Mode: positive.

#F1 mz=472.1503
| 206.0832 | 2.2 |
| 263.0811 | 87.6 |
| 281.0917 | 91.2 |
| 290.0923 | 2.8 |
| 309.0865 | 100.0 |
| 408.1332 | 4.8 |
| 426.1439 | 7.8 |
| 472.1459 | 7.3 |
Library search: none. Formula: undetermined. Eluted at 233 s.

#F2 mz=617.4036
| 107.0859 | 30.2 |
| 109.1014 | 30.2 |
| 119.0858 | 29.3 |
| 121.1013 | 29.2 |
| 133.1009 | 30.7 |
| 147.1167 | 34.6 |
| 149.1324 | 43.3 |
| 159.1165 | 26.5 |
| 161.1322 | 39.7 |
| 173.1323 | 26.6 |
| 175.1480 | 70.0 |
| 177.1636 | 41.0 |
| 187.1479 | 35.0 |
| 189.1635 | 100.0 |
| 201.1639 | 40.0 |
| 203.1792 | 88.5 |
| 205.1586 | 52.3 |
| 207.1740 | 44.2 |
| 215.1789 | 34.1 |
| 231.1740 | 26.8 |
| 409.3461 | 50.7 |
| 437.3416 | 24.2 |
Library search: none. Formula: undetermined. Low-mass fragments fit 173.1323 C13H17+, 161.1322 C12H17+, 159.1165 C12H15+, 149.1324 C11H17+, 147.1167 C11H15+, 133.1009 C10H13+, 119.0858 C9H11+, 109.1014 C8H13+, 107.0859 C8H11+. Eluted at 235 s.

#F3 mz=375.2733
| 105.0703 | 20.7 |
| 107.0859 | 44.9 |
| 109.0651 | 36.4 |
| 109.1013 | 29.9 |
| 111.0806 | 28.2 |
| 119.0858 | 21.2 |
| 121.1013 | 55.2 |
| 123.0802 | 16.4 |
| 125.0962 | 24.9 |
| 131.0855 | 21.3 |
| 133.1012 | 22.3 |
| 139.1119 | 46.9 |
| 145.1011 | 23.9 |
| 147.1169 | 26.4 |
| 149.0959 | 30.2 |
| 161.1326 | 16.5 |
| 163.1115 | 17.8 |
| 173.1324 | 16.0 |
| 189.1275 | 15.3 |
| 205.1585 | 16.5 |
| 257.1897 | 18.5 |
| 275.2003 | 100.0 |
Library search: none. Formula: undetermined. Low-mass fragments fit 173.1324 C13H17+, 163.1115 C11H15O+, 161.1326 C12H17+, 149.0959 C10H13O+, 147.1169 C11H15+, 145.1011 C11H13+, 139.1119 C9H15O+, 133.1012 C10H13+, 131.0855 C10H11+, 125.0962 C8H13O+, 123.0802 C8H11O+, 119.0858 C9H11+, 111.0806 C7H11O+, 109.1013 C8H13+, 109.0651 C7H9O+, 107.0859 C8H11+, 105.0703 C8H9+. Eluted at 236 s.

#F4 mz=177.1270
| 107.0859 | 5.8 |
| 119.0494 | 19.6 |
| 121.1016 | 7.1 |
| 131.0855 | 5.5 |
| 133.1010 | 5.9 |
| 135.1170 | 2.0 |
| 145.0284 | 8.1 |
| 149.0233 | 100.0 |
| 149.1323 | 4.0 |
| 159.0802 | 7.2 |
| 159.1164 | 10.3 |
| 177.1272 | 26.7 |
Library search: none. Formula: undetermined. Low-mass fragments fit 159.1164 C12H15+, 133.1010 C10H13+, 131.0855 C10H11+, 107.0859 C8H11+. Eluted at 241 s.

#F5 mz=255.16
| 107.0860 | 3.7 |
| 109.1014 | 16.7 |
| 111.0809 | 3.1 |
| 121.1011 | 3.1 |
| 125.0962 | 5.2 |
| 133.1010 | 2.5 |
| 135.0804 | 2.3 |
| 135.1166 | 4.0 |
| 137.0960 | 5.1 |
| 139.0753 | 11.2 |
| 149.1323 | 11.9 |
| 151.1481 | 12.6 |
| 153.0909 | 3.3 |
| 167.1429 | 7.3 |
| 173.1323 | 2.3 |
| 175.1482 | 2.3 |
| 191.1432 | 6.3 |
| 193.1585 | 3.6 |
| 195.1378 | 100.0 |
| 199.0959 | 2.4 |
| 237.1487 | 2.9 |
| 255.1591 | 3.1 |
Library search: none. Formula: undetermined. Low-mass fragments fit 167.1429 C11H19O+, 151.1481 C11H19+, 149.1323 C11H17+, 137.0960 C9H13O+, 125.0962 C8H13O+, 109.1014 C8H13+. Eluted at 242 s.

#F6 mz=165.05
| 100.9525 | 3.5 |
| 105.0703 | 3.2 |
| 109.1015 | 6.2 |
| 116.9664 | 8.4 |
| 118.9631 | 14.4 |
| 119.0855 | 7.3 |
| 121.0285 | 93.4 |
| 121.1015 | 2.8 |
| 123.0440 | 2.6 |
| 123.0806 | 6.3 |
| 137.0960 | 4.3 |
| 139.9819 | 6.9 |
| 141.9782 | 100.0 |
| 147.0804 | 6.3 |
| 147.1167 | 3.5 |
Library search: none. Formula: undetermined. Eluted at 244 s.

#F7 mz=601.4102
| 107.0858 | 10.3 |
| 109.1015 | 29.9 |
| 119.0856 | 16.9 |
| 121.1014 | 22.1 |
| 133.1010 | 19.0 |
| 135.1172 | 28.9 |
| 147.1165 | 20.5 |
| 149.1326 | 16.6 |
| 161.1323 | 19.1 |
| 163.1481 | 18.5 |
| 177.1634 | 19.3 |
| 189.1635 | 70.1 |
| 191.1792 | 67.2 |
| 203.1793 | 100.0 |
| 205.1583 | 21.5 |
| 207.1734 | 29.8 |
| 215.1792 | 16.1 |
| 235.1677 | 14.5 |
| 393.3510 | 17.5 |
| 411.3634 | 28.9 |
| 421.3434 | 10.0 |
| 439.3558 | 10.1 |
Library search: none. Formula: undetermined. Low-mass fragments fit 163.1481 C12H19+, 161.1323 C12H17+, 149.1326 C11H17+, 147.1165 C11H15+, 135.1172 C10H15+, 133.1010 C10H13+, 119.0856 C9H11+, 109.1015 C8H13+, 107.0858 C8H11+. Eluted at 247 s.

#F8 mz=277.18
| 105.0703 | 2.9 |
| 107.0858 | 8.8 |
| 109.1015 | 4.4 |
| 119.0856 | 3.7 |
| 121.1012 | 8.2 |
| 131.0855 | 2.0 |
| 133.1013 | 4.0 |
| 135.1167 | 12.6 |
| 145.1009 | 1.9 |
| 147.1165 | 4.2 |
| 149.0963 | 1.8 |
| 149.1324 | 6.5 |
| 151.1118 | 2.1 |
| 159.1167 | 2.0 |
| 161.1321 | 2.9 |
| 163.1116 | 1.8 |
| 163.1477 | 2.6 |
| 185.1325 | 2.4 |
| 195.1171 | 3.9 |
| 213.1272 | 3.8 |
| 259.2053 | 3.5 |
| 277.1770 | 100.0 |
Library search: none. Formula: undetermined. Low-mass fragments fit 163.1477 C12H19+, 163.1116 C11H15O+, 161.1321 C12H17+, 159.1167 C12H15+, 151.1118 C10H15O+, 149.1324 C11H17+, 149.0963 C10H13O+, 147.1165 C11H15+, 145.1009 C11H13+, 135.1167 C10H15+, 133.1013 C10H13+, 131.0855 C10H11+, 119.0856 C9H11+, 109.1015 C8H13+, 107.0858 C8H11+, 105.0703 C8H9+. Eluted at 247 s.

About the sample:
Listed for the study as a whole: Homo sapiens, Felis catus
Instrument: qExactive
Preparation in this study: Swabs extracted 2 h in 70% methanol, dried, redissolved in methanol; Vanquish UHPLC C18 Kinetex column, water/acetonitrile with 0.1% formic acid gradient, QExactive positive mode data-dependent MS/MS.
Sample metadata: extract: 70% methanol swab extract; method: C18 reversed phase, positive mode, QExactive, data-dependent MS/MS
Data set: Fermentation Festival Samples GNPS
